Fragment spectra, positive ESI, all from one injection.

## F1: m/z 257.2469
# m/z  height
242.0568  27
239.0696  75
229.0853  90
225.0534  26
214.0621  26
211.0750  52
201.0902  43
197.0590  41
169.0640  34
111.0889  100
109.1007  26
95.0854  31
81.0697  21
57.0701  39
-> Ion formula probably C16H33O2+. A better scan would help confirm this. Eluted at 13 s.

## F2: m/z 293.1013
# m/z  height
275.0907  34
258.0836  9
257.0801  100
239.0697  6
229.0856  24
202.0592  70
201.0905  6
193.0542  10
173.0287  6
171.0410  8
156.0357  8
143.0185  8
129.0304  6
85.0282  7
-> Likely Altenuene, COc1cc(O)c2c(c1)C1=CC(O)C(O)CC1(C)OC2=O or a close isomer (C15H16O6, [M+H]+). Eluted at 15 s.
Ranked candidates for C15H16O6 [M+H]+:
Altenuene, COc1cc(O)c2c(c1)C1=CC(O)C(O)CC1(C)OC2=O, p=0.47
COc1cc(O)c2c(c1)C1=C(C)CC(O)C(O)C1OC2=O, p=0.03
not listed, p=0.50
Assigned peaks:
m/z 275.0907 C15H15O5+ loss of H2O
m/z 257.0801 C15H13O4+ loss of 2 H2O
m/z 239.0697 C15H11O3+ loss of 3 H2O
m/z 229.0856 C14H13O3+ loss of CH2O2 + H2O
m/z 201.0905 C13H13O2+ loss of C2H4O4
m/z 85.0282 C4H5O2+

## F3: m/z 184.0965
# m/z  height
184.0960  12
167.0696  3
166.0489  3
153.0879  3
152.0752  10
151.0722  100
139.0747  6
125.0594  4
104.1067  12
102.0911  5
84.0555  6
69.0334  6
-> Ion formula probably C9H14NO3+. Much of the strong signal is not assigned to this ion. Eluted at 15 s.

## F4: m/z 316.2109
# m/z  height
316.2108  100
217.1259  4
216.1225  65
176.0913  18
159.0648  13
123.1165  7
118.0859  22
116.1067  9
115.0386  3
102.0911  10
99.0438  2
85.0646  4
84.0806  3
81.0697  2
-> [M+H]+ of C16H29NO5; best candidate, uncertain: COC(=O)CCC(=O)OCCN1C(C)(C)CC(O)CC1(C)C. Eluted at 17 s.
Ranked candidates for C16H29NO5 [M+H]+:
COC(=O)CCC(=O)OCCN1C(C)(C)CC(O)CC1(C)C, p=0.63
C=C(CC(=O)OC)OOCCN1C(C)(C)CC(O)CC1(C)C, p=0.06
COC(=O)CCC(=O)OCCN1C(C)(C)CCC(O)C1(C)C, p=0.03
not listed, p=0.28
Assigned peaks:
m/z 316.2108 C16H30NO5+ precursor
m/z 216.1225 C10H18NO4+ loss of C6H12O
m/z 176.0913 C7H14NO4+ loss of C9H16O
m/z 159.0648 C7H11O4+ loss of C9H19NO
m/z 123.1165 C9H15+ loss of C7H15NO5
m/z 118.0859 C5H12NO2+ loss of C11H18O3
m/z 116.1067 C6H14NO+
m/z 115.0386 C5H7O3+
m/z 102.0911 C5H12NO+
m/z 85.0646 C5H9O+
m/z 84.0806 C5H10N+

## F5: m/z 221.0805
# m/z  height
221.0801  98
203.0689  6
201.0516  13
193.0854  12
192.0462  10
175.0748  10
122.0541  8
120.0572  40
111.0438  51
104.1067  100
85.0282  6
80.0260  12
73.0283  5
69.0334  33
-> Composition C12H13O4+; not identified further. A better scan would help confirm this. Eluted at 18 s.
Assigned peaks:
m/z 221.0801 C12H13O4+ precursor
m/z 203.0689 C12H11O3+ loss of H2O
m/z 193.0854 C11H13O3+ loss of CO
m/z 175.0748 C11H11O2+ loss of CH2O2
m/z 120.0572 C8H8O+•
m/z 111.0438 C6H7O2+ loss of C6H6O2
m/z 85.0282 C4H5O2+ loss of C8H8O2
m/z 80.0260 C5H4O+•
m/z 73.0283 C3H5O2+ loss of C9H8O2
m/z 69.0334 C4H5O+ loss of C8H8O3

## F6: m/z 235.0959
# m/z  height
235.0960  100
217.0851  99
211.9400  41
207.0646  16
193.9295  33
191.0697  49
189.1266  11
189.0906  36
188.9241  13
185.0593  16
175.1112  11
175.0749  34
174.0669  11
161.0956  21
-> C13H15O4+; most likely C13H14O4 as [M+H]+. No structure assigned. Eluted at 20 s.
Assigned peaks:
m/z 235.0960 C13H15O4+ precursor
m/z 217.0851 C13H13O3+ loss of H2O
m/z 207.0646 C11H11O4+ loss of C2H4
m/z 191.0697 C11H11O3+ loss of C2H4O
m/z 189.0906 C12H13O2+ loss of CH2O2
m/z 185.0593 C12H9O2+ loss of CH6O2
m/z 175.0749 C11H11O2+ loss of C2H4O2
m/z 174.0669 C11H10O2+•
m/z 161.0956 C11H13O+ loss of C2H2O3

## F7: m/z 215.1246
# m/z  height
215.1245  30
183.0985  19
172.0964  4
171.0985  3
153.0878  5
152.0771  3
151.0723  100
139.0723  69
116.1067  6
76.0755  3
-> [M+H]+ of C7H14N6O2; best candidate, uncertain: 2-N,4-N-bis(methoxymethyl)-1,3,5-triazine-2,4,6-triamine, COCNc1nc(N)nc(NCOC)n1. Eluted at 26 s.
Ranked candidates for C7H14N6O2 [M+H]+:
2-N,4-N-bis(methoxymethyl)-1,3,5-triazine-2,4,6-triamine, COCNc1nc(N)nc(NCOC)n1, p=0.67
2-N,2-N-bis(methoxymethyl)-1,3,5-triazine-2,4,6-triamine, COCN(COC)c1nc(N)nc(N)n1, p=0.10
not listed, p=0.23
Assigned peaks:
m/z 215.1245 C7H15N6O2+ precursor
m/z 183.0985 C6H11N6O+ loss of CH4O

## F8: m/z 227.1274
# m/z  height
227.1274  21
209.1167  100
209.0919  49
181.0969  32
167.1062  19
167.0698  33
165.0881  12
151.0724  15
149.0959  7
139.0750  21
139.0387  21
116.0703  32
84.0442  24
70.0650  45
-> Precursor loses H2O to 209.1167, C2H4O2 to 167.1062. By mass alone: 149.0959 C10H13O+, 139.0750 C8H11O2+, 139.0387 C7H7O3+, 70.0650 C4H8N+. Eluted at 30 s.

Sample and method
Organism: Alternaria
Instrument: Q Exactive
Study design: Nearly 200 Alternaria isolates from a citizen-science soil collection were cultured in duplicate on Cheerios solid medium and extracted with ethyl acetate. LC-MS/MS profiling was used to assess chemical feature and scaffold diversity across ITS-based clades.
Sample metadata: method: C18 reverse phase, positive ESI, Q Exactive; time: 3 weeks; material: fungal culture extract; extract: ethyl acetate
Data set: Chemical and Genetic Fungal Diversity
